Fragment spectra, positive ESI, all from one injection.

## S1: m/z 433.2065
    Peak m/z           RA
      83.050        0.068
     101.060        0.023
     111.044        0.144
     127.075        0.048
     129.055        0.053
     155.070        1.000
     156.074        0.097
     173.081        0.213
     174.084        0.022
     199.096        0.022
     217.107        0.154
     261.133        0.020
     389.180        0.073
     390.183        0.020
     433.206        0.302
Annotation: [M+H]+ of C20H32O10; best candidate, uncertain: 1,4,7,14,17,20-hexaoxacyclohexacosane-8,13,21,26-tetrone, O=C1CCCCC(=O)OCCOCCOC(=O)CCCCC(=O)OCCOCCO1. Class: Carboxylic acids and derivatives. Confidence 0.67. tR 0.8 min.
Fragment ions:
- 83.050 C5H7O+
- 111.044 C6H7O2+
- 127.075 C7H11O2+
- 129.055 C6H9O3+
- 217.107 C10H17O5+
- 389.180 C18H29O9+ (loss of C2H4O)
- 433.206 precursor
Structure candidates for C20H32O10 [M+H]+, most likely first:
- 1,4,7,14,17,20-hexaoxacyclohexacosane-8,13,21,26-tetrone, O=C1CCCCC(=O)OCCOCCOC(=O)CCCCC(=O)OCCOCCO1 (67%)
- other (33%)

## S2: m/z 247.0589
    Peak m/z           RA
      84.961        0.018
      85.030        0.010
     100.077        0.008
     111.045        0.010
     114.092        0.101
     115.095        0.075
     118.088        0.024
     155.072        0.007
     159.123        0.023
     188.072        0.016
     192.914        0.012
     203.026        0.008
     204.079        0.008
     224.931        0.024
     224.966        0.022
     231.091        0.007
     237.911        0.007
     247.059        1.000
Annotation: Fragments with one fitting formula: 118.088 C5H12NO2+, 85.030 C4H5O2+. tR 0.8 min.

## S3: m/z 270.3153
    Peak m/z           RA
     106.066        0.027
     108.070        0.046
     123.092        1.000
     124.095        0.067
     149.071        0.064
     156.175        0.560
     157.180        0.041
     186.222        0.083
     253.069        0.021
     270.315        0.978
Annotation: Tentative composition C18H40N+. This scan alone may not settle the call. tR 0.8 min.

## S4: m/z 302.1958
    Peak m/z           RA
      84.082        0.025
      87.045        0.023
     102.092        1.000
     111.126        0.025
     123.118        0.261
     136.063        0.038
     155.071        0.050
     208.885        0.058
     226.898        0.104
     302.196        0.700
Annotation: [M+H]+ of C15H27NO5; best candidate, uncertain: CC1(C)CC(OC(=O)CCC(=O)O)CC(C)(C)N1CCO. Confidence 0.63. tR 0.8 min.
Fragment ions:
- 102.092 C5H12NO+
- 123.118 C9H15+
- 302.196 precursor
Structure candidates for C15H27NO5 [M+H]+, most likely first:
- CC1(C)CC(OC(=O)CCC(=O)O)CC(C)(C)N1CCO (63%)
- CC1(C)CC(O)CC(C)(C)N1CCOC(=O)CCC(=O)O (5%)
- CCON1C(C)(C)CC(OC(=O)CCC(=O)O)CC1(C)C (4%)
- CC(O)N1C(C)(C)CC(OC(=O)CCC(=O)O)CC1(C)C (3%)
- other (25%)

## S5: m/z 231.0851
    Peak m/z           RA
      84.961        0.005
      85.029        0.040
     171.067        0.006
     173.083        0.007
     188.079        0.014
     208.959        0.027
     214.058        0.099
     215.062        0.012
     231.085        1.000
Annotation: Tentative composition C9H12N4NaO2+. Confidence 0.57. tR 0.8 min.
Fragment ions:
- 85.029 C4H5O2+
- 171.067 C9H7N4+ (loss of H5NaO2)
- 188.079 C8H11N3NaO+ (loss of HNCO)
- 214.058 C9H9N3NaO2+ (loss of NH3)
- 231.085 precursor

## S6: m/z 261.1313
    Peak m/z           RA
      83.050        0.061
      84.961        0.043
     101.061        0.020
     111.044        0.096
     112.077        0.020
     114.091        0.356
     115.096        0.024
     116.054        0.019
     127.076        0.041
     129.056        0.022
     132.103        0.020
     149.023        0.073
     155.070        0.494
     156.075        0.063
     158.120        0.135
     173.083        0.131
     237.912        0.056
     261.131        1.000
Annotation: Tentatively pentaethylene glycol, OCCOCCOCCOCCOCCO or a related isomer (C10H22O6, [M+Na]+). Another ion of the same compound would help confirm this. Confidence 0.54. tR 0.8 min.
Fragment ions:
- 83.050 C5H7O+
- 111.044 C6H7O2+
- 127.076 C7H11O2+
- 129.056 C6H9O3+
- 261.131 precursor

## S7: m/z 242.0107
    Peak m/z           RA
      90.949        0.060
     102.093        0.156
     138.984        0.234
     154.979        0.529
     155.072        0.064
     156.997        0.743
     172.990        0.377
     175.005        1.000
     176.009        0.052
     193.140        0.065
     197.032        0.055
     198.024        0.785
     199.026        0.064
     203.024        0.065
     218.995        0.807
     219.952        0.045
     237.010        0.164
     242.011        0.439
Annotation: Reads as iron adduct ion (FeC8H12NO4+). Confidence 0.91. tR 0.8 min.

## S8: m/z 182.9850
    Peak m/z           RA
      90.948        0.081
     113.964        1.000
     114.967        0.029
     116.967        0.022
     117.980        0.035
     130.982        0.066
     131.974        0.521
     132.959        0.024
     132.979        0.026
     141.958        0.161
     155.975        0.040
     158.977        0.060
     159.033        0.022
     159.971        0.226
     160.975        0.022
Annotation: Likely inorganic or metal-containing ion. Confidence 0.80. tR 0.9 min.

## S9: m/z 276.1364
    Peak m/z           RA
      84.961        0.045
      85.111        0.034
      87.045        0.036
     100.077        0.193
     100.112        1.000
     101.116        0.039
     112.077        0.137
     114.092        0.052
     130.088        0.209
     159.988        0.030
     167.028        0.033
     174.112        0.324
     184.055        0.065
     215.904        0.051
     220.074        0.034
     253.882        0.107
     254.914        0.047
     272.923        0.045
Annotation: Fragments with one fitting formula: 100.112 C6H14N+. Formula candidates: C12H23NO4P+ (61% of fragment height); C11H22N3O3S+ (66% of fragment height). tR 0.9 min.

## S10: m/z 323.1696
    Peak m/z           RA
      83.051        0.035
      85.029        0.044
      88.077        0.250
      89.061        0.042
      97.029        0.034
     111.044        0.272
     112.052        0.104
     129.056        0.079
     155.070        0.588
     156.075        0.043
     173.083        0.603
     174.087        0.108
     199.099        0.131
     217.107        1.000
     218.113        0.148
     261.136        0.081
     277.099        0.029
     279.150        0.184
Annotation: Tentative composition C14H27O8+. Confidence 0.89. tR 0.9 min.
Fragment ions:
- 85.029 C4H5O2+
- 89.061 C4H9O2+
- 111.044 C6H7O2+
- 129.056 C6H9O3+
- 217.107 C10H17O5+
- 261.136 C12H21O6+ (loss of C2H6O2)

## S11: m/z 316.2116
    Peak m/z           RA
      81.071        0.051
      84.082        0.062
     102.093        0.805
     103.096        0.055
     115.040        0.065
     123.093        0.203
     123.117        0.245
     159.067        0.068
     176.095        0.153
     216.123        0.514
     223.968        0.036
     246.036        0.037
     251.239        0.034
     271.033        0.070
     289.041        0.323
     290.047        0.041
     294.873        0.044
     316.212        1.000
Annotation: Ion C16H30NO5+, likely [M+H]+ of C16H29NO5; structure open. Confidence 0.74. tR 0.9 min.
Fragment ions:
- 81.071 C6H9+
- 84.082 C5H10N+
- 102.093 C5H12NO+
- 115.040 C5H7O3+
- 123.117 C9H15+
- 159.067 C7H11O4+
- 216.123 C10H18NO4+
- 316.212 precursor
Structure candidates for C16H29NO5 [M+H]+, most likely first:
- COC(=O)CCC(=O)OCCN1C(C)(C)CC(O)CC1(C)C (46%)
- C=C(CC(=O)OC)OOCCN1C(C)(C)CC(O)CC1(C)C (16%)
- other (38%)

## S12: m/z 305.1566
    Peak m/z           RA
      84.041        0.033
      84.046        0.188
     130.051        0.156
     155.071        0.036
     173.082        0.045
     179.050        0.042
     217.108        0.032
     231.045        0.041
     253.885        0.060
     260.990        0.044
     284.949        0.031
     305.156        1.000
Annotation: Tentative composition C14H25O7+. Another ion of the same compound would help confirm this. tR 0.9 min.

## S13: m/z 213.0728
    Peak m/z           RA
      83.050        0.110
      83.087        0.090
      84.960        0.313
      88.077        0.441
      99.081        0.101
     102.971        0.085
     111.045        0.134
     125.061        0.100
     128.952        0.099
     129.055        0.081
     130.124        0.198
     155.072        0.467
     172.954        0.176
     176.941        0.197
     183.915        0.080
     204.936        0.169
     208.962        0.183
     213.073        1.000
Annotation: Fragments with one fitting formula: 88.077 C4H10NO+, 83.087 C6H11+. tR 0.9 min.

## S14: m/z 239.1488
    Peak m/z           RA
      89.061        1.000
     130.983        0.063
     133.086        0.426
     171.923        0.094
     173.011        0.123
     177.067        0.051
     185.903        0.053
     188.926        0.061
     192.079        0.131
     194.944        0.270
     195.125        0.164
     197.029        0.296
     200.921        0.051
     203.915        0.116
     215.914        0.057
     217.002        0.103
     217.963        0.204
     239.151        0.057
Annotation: Tentatively pentaethylene glycol, OCCOCCOCCOCCOCCO or a related isomer (C10H22O6, [M+H]+). This scan alone may not settle the call. Confidence 0.54. tR 0.9 min.
Fragment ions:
- 89.061 C4H9O2+
- 195.125 C8H19O5+ (loss of C2H4O)
- 239.151 precursor
Structure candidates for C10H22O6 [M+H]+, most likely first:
- pentaethylene glycol, OCCOCCOCCOCCOCCO (38%)
- other (62%)

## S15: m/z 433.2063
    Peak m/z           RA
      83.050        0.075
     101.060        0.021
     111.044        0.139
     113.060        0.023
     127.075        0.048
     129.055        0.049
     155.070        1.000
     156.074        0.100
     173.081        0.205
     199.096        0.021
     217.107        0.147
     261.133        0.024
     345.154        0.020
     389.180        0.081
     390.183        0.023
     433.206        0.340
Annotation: [M+H]+ of C20H32O10; best candidate, uncertain: 1,4,7,14,17,20-hexaoxacyclohexacosane-8,13,21,26-tetrone, O=C1CCCCC(=O)OCCOCCOC(=O)CCCCC(=O)OCCOCCO1. Class: Carboxylic acids and derivatives. Confidence 0.67. tR 0.9 min.
Fragment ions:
- 83.050 C5H7O+
- 111.044 C6H7O2+
- 127.075 C7H11O2+
- 129.055 C6H9O3+
- 217.107 C10H17O5+
- 389.180 C18H29O9+ (loss of C2H4O)
- 433.206 precursor
Structure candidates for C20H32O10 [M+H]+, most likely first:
- 1,4,7,14,17,20-hexaoxacyclohexacosane-8,13,21,26-tetrone, O=C1CCCCC(=O)OCCOCCOC(=O)CCCCC(=O)OCCOCCO1 (67%)
- other (33%)

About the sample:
Organism or sample type: Homo sapiens
Acquired on: Q Exactive
Preparation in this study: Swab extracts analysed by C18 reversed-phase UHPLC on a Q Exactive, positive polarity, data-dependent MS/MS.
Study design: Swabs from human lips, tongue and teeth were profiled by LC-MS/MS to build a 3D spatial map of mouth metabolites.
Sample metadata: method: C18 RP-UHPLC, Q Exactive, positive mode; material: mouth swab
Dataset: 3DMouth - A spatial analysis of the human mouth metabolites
